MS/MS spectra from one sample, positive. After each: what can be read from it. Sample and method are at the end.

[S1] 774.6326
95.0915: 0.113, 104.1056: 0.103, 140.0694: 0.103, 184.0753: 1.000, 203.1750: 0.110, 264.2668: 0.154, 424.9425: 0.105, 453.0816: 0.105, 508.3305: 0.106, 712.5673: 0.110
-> Ion formula probably C44H89NO7P+. A better scan would help confirm this. Estimated probability 0.66. It comes off at 7.9 min.

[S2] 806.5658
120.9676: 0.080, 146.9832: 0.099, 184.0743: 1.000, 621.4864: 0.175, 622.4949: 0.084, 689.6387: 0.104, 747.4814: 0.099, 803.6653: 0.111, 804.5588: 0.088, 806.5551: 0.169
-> Likely the lipid PC 38:6 (C46H80NO8P, [M+H]+). Estimated probability 0.74. It comes off at 9.0 min.

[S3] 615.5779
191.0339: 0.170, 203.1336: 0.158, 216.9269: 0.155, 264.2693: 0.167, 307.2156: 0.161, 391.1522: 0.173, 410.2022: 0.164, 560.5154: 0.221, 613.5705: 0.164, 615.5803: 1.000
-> Ion formula probably C38H76N2NaO2+. Another ion of the same compound would help confirm this. Some main peaks are unassigned, so the spectrum may be mixed. It comes off at 12.7 min.

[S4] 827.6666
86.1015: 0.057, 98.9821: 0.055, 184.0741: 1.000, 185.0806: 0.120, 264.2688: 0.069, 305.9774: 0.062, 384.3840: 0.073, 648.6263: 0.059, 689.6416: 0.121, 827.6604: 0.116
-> Main product ions: 185.0806 C9H13O4+, 184.0741 C5H15NO4P+. Ion formula probably C47H92N2O7P+. Estimated probability 0.74. It comes off at 9.0 min.

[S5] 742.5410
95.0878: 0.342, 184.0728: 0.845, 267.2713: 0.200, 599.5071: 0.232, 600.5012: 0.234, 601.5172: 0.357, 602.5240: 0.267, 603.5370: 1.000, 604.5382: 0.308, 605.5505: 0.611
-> Precursor loses C2H8NO4P to 601.5172. Ion formula probably C41H77NO8P+. Likely class: Glycerophospholipids. Estimated probability 0.74. It comes off at 8.8 min.

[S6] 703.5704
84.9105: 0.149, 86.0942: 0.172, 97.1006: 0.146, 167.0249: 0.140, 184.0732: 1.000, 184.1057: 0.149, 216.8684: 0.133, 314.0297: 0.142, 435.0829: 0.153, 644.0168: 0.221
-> Peaks explained: 184.0732 C5H15NO4P+, 97.1006 C7H13+. A weak lead: SM 34:1;O2, C39H79N2O6P, [M+H]+. It comes off at 6.4 min.

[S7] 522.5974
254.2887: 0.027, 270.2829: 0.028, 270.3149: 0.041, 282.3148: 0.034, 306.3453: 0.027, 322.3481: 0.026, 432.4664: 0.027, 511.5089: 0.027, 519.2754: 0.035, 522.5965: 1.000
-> Peaks explained: 282.3148 C19H40N+, 270.3149 C18H40N+. Ion formula probably C36H76N+. It comes off at 12.4 min.

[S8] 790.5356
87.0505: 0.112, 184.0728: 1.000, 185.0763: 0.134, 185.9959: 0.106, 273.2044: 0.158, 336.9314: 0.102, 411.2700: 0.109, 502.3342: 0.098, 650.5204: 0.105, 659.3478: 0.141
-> Ion formula probably C45H77NO8P+. Estimated probability 0.74. It comes off at 11.2 min.

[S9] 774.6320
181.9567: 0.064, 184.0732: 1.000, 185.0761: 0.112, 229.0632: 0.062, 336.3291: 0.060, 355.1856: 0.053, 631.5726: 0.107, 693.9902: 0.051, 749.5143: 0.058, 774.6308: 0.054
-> Likely the lipid PC O-36:1 (C44H88NO7P, [M+H]+). Estimated probability 0.74. It comes off at 8.7 min.

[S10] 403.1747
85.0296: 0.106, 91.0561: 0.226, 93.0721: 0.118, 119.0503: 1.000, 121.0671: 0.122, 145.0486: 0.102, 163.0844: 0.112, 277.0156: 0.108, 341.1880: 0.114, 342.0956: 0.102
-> Ion formula probably C22H27O7+. A better scan would help confirm this. Estimated probability 0.90. It comes off at 5.5 min.

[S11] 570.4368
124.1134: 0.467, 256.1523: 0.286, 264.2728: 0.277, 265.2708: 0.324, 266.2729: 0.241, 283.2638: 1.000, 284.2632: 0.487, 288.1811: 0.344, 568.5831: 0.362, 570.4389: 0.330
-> Ion formula probably C32H60NO7+. It comes off at 11.0 min.

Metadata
Source given for the study: Homo sapiens
Instrument: maXis
Preparation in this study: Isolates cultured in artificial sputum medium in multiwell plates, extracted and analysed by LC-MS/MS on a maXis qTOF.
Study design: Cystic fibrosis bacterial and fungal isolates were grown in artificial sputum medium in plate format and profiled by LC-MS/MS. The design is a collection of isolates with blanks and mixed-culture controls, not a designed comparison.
Medium: artificial sputum medium
Material: culture
Data set: CF Strains ASM Media
